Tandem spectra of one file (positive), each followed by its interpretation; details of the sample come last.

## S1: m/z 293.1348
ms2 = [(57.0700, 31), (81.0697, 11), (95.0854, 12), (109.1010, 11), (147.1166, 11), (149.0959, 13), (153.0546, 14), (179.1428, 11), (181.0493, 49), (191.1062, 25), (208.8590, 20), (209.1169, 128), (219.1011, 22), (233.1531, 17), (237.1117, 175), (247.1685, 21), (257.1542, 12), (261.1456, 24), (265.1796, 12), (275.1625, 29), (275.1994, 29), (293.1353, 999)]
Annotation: Ion formula probably C14H22NaO5+. This ion alone may not settle the call. Estimated probability 0.55. Elutes at 17.6 min.
Peak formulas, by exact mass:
  m/z 57.0700 C4H9+
  m/z 81.0697 C6H9+
  m/z 95.0854 C7H11+
  m/z 109.1010 C8H13+
  m/z 147.1166 C11H15+
  m/z 149.0959 C10H13O+
  m/z 153.0546 C8H9O3+
  m/z 179.1428 C12H19O+
  m/z 181.0493 C9H9O4+
  m/z 191.1062 C12H15O2+
  m/z 209.1169 C12H17O3+ (C2H5NaO2 lost)
  m/z 219.1011 C13H15O3+ (CH7NaO2 lost)
  m/z 237.1117 C13H17O4+ (CH5NaO lost)
  m/z 293.1353 precursor

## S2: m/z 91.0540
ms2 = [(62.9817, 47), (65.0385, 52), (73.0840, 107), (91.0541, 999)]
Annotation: Ion formula probably C7H7+. Possibly formed in the source. Elutes at 20.3 min.

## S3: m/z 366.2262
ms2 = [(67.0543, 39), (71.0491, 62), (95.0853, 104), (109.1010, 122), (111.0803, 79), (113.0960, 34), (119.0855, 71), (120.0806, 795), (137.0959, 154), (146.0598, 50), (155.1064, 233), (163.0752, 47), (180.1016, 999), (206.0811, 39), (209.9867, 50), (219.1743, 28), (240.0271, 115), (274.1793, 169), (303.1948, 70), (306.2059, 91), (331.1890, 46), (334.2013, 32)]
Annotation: Ion formula probably C20H32NO5+. Estimated probability 0.51. Elutes at 16.5 min.
Peak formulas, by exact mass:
  m/z 71.0491 C4H7O+
  m/z 95.0853 C7H11+
  m/z 109.1010 C8H13+
  m/z 111.0803 C7H11O+
  m/z 119.0855 C9H11+
  m/z 120.0806 C8H10N+
  m/z 137.0959 C9H13O+
  m/z 146.0598 C9H8NO+
  m/z 155.1064 C9H15O2+
  m/z 163.0752 C10H11O2+
  m/z 180.1016 C10H14NO2+
  m/z 274.1793 C17H24NO2+ (C3H8O3 lost)
  m/z 303.1948 C19H27O3+ (CH5NO2 lost)
  m/z 306.2059 C18H28NO3+ (C2H4O2 lost)
  m/z 331.1890 C20H27O4+ (H2O + NH3 lost)

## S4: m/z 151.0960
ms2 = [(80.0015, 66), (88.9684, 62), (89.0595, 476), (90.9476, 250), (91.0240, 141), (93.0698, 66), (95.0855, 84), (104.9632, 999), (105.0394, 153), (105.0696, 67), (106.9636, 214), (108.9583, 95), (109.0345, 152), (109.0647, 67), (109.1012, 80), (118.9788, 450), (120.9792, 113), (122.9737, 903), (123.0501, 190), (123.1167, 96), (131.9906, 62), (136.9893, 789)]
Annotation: C6H15O4+; most likely C6H14O4 as [M+H]+. No structure assigned. Much of the strong signal is not assigned to this ion. Elutes at 21.2 min.

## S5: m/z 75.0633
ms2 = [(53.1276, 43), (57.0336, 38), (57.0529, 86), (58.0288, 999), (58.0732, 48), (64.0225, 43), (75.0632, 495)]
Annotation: C3H8NO+; most likely C3H7NO as [M+H]+. No structure assigned. What was isolated is the M+1 isotope of that ion. Estimated probability 0.85. Elutes at 17.8 min.

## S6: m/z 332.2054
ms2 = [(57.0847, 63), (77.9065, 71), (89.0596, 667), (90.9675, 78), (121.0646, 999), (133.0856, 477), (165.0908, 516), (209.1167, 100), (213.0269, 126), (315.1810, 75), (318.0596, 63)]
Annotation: Tentative formulas, best first: C16H30NO6+ (62% of fragment height). Under C16H30NO6+: fragments: 165.0908 C10H13O2+, 133.0856 C6H13O3+, 121.0646 C8H9O+, 89.0596 C4H9O2+. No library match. Elutes at 21.6 min.

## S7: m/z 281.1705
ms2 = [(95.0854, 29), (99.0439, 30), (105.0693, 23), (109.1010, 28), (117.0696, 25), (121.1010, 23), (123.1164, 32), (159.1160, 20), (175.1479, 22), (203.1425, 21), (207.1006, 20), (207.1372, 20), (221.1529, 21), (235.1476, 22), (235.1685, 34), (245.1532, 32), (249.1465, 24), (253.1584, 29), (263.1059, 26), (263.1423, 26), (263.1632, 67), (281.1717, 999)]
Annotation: Fragments with one fitting formula: 123.1164 C9H15+, 109.1010 C8H13+, 99.0439 C5H7O2+, 95.0854 C7H11+. No confident formula. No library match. Elutes at 17.6 min.

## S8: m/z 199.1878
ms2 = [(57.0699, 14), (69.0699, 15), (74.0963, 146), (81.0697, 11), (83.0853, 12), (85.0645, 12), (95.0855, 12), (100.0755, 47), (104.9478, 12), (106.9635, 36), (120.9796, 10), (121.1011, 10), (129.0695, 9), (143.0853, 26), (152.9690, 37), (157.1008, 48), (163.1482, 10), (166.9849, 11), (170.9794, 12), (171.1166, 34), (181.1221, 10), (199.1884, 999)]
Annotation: Fragments with one fitting formula: 74.0963 C4H12N+. No confident formula. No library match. Elutes at 17.5 min.

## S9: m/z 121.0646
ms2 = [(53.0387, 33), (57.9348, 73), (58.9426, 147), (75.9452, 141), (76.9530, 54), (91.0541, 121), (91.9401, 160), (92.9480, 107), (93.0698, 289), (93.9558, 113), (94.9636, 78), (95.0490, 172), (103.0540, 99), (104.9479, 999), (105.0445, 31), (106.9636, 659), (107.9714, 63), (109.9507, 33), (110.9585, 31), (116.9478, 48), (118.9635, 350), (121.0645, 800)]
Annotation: Ion formula probably C8H9O+. Much of the strong signal is not assigned to this ion. Elutes at 20.8 min.

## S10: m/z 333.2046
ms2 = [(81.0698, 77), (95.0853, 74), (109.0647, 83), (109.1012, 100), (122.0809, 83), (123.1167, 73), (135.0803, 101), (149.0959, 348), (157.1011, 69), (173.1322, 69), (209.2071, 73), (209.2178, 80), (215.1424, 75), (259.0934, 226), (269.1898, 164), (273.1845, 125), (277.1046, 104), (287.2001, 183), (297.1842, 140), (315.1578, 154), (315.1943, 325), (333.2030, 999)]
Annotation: Losses from the precursor: H2O to 315.1943, 2 H2O to 297.1842, CH2O2 to 287.2001, CH2O2 + H2O to 269.1898. Fragments with one fitting formula: 173.1322 C13H17+, 157.1011 C12H13+, 149.0959 C10H13O+, 135.0803 C9H11O+, 123.1167 C9H15+, 122.0809 C4H12NO3+, 109.1012 C8H13+, 109.0647 C7H9O+, 95.0853 C7H11+, 81.0698 C6H9+. No confident formula. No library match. Elutes at 17.8 min.

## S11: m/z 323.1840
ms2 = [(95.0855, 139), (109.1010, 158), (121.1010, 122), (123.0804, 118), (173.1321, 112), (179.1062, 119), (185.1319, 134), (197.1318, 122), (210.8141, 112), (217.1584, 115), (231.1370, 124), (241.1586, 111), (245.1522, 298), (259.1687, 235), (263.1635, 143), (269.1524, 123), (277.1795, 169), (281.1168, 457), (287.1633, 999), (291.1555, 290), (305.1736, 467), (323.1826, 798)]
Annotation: Losses from the precursor: H2O to 305.1736, 2 H2O to 287.1633, CH2O2 to 277.1795, CH2O2 + H2O to 259.1687. Fragments with one fitting formula: 173.1321 C13H17+, 123.0804 C8H11O+, 121.1010 C9H13+, 109.1010 C8H13+, 95.0855 C7H11+. No confident formula. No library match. Elutes at 16.1 min.

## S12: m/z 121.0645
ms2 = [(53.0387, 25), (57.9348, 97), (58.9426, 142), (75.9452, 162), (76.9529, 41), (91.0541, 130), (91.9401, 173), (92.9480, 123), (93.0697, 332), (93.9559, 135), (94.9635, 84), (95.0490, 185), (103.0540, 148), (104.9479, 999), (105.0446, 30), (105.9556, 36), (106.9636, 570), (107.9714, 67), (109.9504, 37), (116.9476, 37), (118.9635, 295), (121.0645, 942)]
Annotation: Ion formula probably C8H9O+. Much of the strong signal is not assigned to this ion. Elutes at 21.6 min.

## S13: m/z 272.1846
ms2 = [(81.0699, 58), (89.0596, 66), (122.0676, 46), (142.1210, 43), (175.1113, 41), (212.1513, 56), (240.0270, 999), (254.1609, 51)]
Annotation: Fragments with one fitting formula: 89.0596 C4H9O2+, 81.0699 C6H9+. No confident formula. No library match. Elutes at 17.9 min.

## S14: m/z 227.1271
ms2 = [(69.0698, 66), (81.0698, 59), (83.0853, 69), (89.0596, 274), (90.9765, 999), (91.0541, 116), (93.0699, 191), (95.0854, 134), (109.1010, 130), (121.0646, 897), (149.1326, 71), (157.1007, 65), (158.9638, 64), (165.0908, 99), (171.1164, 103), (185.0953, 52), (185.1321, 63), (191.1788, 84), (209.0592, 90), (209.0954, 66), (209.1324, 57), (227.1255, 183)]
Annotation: Composition C12H19O4+; not identified further. Estimated probability 0.94. Elutes at 18.2 min.
Peak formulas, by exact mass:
  m/z 69.0698 C5H9+
  m/z 81.0698 C6H9+
  m/z 83.0853 C6H11+
  m/z 89.0596 C4H9O2+
  m/z 91.0541 C7H7+
  m/z 93.0699 C7H9+
  m/z 95.0854 C7H11+
  m/z 109.1010 C8H13+
  m/z 121.0646 C8H9O+
  m/z 149.1326 C11H17+ (CH2O4 lost)
  m/z 165.0908 C10H13O2+ (C2H6O2 lost)
  m/z 227.1255 precursor

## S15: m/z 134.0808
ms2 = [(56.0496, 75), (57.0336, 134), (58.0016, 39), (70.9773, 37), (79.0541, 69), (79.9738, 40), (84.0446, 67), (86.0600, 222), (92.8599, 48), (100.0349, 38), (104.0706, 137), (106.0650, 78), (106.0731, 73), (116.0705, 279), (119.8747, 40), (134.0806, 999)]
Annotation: Losses from the precursor: H2O to 116.0705, CH2O to 104.0706. Tentative formulas, best first: C5H12NO3+ (53% of fragment height). Top candidate: [M+H]+ of C5H11NO3. Under C5H12NO3+: peaks explained: 116.0705 C5H10NO2+, 104.0706 C4H10NO2+, 86.0600 C4H8NO+, 84.0446 C4H6NO+, 57.0336 C3H5O+, 56.0496 C3H6N+. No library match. Elutes at 17.1 min.

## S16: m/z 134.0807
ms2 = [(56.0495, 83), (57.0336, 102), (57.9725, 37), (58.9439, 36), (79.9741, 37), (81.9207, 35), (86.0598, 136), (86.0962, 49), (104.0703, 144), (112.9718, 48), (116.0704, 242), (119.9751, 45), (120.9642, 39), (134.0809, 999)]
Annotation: Losses from the precursor: H2O to 116.0704, CH2O to 104.0703. Tentative formulas, best first: C5H12NO3+ (60% of fragment height). Top candidate: [M+H]+ of C5H11NO3. Under C5H12NO3+: peaks explained: 116.0704 C5H10NO2+, 104.0703 C4H10NO2+, 86.0598 C4H8NO+, 57.0336 C3H5O+, 56.0495 C3H6N+. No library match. Elutes at 20.7 min.

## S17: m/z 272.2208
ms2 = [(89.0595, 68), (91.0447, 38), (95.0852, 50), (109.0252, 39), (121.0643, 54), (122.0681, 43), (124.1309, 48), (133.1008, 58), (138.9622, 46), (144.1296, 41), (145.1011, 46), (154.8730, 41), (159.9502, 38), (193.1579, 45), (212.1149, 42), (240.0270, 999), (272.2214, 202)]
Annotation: Fragments with one fitting formula: 89.0595 C4H9O2+. No confident formula. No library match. Elutes at 16.7 min.

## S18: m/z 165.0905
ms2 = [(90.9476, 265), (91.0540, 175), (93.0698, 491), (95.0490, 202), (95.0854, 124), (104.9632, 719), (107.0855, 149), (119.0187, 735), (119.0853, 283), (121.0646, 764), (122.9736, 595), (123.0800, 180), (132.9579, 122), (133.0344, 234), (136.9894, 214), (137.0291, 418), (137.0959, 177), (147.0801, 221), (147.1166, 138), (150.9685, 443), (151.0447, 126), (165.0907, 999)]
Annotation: Composition C10H13O2+; not identified further. Possibly formed in the source. Elutes at 16.4 min.

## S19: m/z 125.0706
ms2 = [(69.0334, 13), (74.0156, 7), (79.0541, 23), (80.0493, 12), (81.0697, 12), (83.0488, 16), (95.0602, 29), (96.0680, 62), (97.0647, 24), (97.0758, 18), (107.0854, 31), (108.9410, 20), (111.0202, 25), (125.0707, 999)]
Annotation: C6H9N2O+; most likely C6H8N2O as [M+H]+. No structure assigned. Estimated probability 0.83. Elutes at 17.4 min.
Candidates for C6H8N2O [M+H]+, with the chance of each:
  Cn1cnc(CC=O)c1, p=0.23
  2-(3-methylimidazol-4-yl)acetaldehyde, Cn1cncc1CC=O, p=0.07
  other, p=0.70
Peak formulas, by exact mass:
  m/z 69.0334 C4H5O+ (C2H4N2 lost)
  m/z 80.0493 C5H6N+ (CH3NO lost)
  m/z 83.0488 C5H7O+ (CH2N2 lost)
  m/z 95.0602 C5H7N2+ (CH2O lost)
  m/z 97.0758 C5H9N2+ (CO lost)
  m/z 125.0707 precursor

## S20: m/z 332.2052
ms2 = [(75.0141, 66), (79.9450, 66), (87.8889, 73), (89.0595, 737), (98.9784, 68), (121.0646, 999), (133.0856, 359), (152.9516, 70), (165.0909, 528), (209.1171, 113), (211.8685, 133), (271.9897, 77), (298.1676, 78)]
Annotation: Fragments with one fitting formula: 133.0856 C6H13O3+, 121.0646 C8H9O+, 89.0595 C4H9O2+. Commonly read as 133.0856 (polyethylene glycol unit), 89.0595 (polyethylene glycol unit), though other structures fit. Tentative formulas, best first: C16H30NO6+ (55% of fragment height). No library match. Elutes at 20.5 min.

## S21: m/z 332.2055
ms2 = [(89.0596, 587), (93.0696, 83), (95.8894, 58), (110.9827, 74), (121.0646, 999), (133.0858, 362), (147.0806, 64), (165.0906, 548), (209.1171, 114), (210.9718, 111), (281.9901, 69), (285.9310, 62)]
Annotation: Fragments with one fitting formula: 133.0858 C6H13O3+, 121.0646 C8H9O+, 93.0696 C7H9+, 89.0596 C4H9O2+. Commonly read as 133.0858 (polyethylene glycol unit), 89.0596 (polyethylene glycol unit), though other structures fit. Tentative formulas, best first: C16H30NO6+ (68% of fragment height). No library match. Elutes at 21.9 min.

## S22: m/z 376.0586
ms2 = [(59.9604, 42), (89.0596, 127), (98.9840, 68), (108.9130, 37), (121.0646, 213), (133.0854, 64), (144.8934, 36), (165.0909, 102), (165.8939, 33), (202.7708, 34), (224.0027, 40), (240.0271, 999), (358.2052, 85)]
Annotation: Fragments with one fitting formula: 165.0909 C10H13O2+, 133.0854 C6H13O3+, 121.0646 C8H9O+, 89.0596 C4H9O2+. No confident formula. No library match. Elutes at 17.4 min.

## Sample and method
Acquired on: Q Exactive HF
Setting: river, Luxembourg monitoring
Material: river surface water
Extract: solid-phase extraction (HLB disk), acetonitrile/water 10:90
Method: LC-HRMS Q Exactive HF, positive mode
Dataset: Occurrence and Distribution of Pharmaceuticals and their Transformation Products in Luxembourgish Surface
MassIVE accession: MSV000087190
